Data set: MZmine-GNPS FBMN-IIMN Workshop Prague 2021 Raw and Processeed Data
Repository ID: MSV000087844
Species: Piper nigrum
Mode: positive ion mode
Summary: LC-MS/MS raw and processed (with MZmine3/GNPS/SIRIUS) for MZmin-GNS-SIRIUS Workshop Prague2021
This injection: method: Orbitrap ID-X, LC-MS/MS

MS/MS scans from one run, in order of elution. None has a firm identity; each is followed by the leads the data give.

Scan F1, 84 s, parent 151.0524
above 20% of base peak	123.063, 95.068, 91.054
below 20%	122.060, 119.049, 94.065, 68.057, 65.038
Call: Formula: undetermined. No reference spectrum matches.

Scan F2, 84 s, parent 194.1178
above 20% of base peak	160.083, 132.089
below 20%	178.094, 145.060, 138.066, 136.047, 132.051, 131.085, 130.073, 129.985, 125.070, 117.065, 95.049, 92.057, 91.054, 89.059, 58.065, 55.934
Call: Best ion formula, uncertain: C11H16NO2+. Much of the strong signal is not assigned to this ion.

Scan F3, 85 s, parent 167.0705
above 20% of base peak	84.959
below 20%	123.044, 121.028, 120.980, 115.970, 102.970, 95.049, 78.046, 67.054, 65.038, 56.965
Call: Composition C9H11O3+; not identified further. Possibly formed in the source. Much of the strong signal is not assigned to this ion.
